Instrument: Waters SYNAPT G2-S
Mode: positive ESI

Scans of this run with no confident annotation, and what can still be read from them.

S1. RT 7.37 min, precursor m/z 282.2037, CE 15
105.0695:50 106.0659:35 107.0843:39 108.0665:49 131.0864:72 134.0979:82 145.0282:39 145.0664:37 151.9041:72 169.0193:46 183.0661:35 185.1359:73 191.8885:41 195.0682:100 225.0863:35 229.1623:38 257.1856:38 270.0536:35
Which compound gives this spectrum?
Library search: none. No confident formula.

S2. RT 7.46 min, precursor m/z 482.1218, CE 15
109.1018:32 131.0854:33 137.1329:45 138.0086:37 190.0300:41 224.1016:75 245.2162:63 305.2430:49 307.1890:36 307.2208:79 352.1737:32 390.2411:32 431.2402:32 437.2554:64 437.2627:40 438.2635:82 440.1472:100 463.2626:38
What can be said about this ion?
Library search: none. No confident formula. Low-mass fragments fit 137.1329 C10H17+, 131.0854 C10H11+, 109.1018 C8H13+.

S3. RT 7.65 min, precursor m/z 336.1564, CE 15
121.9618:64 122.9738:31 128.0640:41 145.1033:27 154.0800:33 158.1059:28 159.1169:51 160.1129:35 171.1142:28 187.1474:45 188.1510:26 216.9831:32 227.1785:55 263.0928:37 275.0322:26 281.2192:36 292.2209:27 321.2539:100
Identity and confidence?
Tentative composition C19H23NNaO3+. This ion alone may not settle the call. Some main peaks are unassigned, so the spectrum may be mixed.

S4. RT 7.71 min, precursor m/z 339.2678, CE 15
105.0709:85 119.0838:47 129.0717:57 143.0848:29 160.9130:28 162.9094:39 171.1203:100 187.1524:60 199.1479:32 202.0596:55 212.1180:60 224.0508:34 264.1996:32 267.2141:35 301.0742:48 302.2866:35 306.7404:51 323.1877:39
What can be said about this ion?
Tentative composition C24H35O+. This ion alone may not settle the call. Some main peaks are unassigned, so the spectrum may be mixed.

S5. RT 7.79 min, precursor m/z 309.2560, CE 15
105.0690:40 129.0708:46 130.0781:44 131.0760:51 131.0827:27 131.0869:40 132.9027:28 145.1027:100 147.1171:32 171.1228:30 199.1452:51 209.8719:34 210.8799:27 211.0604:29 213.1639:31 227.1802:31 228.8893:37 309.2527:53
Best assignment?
Tentative composition C21H34Na+. This ion alone may not settle the call. The spectrum may be mixed.

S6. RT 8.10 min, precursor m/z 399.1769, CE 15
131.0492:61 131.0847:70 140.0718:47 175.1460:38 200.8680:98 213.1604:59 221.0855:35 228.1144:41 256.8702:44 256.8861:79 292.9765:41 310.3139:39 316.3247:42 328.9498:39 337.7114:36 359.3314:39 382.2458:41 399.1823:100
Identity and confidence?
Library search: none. No confident formula. Low-mass fragments fit 140.0718 C7H10NO2+.

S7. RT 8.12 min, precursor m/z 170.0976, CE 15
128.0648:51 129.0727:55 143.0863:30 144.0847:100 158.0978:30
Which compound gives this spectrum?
The ion is C12H12N+. A better scan would help confirm this. Some main peaks are unassigned, so the spectrum may be mixed. The spectrum may be mixed.

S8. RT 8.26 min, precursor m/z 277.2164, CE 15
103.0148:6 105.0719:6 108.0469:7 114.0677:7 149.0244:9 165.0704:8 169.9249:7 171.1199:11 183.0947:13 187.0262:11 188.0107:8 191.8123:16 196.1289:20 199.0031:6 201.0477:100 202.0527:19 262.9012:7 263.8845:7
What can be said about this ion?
Tentative composition C18H29O2+. This ion alone may not settle the call. Some main peaks are unassigned, so the spectrum may be mixed.
